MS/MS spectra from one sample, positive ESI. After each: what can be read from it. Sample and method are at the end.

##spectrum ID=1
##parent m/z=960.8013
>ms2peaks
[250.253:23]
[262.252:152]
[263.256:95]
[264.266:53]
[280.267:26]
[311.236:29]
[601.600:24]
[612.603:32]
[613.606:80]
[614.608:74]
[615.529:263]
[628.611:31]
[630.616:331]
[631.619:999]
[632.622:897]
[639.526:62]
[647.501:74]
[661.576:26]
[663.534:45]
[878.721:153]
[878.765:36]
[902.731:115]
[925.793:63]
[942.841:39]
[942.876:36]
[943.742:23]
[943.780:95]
Ion C62H106NO6+, likely [M+NH4]+ of C62H102O6; structure open. Eluted at 10.2 min.

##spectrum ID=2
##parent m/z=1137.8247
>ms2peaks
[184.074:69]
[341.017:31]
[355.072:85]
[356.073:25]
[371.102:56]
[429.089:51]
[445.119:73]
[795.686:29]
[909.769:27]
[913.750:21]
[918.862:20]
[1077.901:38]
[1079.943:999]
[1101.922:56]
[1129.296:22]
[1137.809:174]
Likely siloxane background ion. A better scan would help confirm this. Eluted at 10.6 min.

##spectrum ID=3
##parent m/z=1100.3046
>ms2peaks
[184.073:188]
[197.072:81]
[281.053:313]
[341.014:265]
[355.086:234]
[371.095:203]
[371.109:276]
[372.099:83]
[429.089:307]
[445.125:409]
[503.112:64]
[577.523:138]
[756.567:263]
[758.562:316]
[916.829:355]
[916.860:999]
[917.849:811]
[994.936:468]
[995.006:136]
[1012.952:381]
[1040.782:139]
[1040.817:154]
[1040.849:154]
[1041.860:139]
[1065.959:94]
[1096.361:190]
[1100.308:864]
Likely siloxane background ion. A better scan would help confirm this. Eluted at 10.5 min.

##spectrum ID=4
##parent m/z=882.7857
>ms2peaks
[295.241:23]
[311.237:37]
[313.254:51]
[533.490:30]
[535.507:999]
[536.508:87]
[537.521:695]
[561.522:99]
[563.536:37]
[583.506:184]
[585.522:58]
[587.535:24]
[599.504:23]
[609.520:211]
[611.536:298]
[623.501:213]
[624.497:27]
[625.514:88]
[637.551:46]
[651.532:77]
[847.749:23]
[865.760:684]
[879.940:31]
Tentative composition C57H104NO5+. A better scan would help confirm this. Eluted at 10.5 min.

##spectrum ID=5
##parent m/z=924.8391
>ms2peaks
[203.175:30]
[293.227:30]
[295.254:37]
[551.498:138]
[577.555:999] = C38H73O3+
[578.556:51]
[579.533:227]
[579.570:386] = C38H75O3+
[591.573:184] = C39H75O3+
[597.528:74] = C40H69O3+
[609.512:40]
[611.527:76]
[611.556:68]
[623.496:60]
[625.539:188]
[625.566:85]
[625.598:33]
[627.527:37]
[637.507:54]
[639.551:41]
[651.526:51]
[651.547:67]
[653.543:34]
[665.539:55]
[780.649:30]
[793.598:70]
[837.606:39]
[907.810:775] = C60H107O5+ loss of NH3
Ion C60H110NO5+, likely [M+NH4]+ of C60H106O5; structure open. Class: Glycerolipids. Eluted at 10.8 min.

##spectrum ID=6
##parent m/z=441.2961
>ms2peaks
[81.066:42]
[88.111:41]
[109.101:49] = C8H13+
[119.088:34]
[151.076:39] = C9H11O2+
[154.064:78]
[161.129:40]
[177.161:51]
[179.072:42]
[182.055:85]
[189.090:43] = C12H13O2+
[191.083:43]
[197.080:699] = C8H14NaO4+
[203.184:34]
[211.098:80] = C11H15O4+
[219.103:58] = C13H15O3+
[221.112:58]
[231.108:84]
[237.110:103] = C11H18NaO4+
[245.115:61] = C13H18NaO3+
[263.139:89]
[327.198:43]
[383.321:46]
[391.246:109]
[409.251:48]
[409.266:95]
[423.287:65] = C26H40NaO3+ loss of H2O
[441.297:999] = precursor
Tentative composition C26H42NaO4+. Eluted at 10.0 min.
Structure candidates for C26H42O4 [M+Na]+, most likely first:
  Maxacalcitol, C=C1C(=CC=C2CCCC3(C)C2CCC3C(C)OCCC(C)(C)O)CC(O)CC1O (28%)
  none of these (72%)

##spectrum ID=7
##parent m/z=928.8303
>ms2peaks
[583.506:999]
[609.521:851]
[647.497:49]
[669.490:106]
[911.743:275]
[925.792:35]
Tentative composition C59H110NO6+. Eluted at 10.2 min.

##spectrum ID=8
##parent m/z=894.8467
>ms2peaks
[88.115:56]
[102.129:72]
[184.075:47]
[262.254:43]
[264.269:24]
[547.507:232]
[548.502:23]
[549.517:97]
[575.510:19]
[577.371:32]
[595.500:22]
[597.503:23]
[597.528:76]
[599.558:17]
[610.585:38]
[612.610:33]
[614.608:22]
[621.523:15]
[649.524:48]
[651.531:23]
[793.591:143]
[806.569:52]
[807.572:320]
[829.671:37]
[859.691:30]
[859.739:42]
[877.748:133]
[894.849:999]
Tentative composition C56H112NO6+. Eluted at 10.4 min.

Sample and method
Organism or sample type: Mus musculus
Health: diabetic
Genotype: db/db
Enos background: +/+
Material: kidney
Dataset: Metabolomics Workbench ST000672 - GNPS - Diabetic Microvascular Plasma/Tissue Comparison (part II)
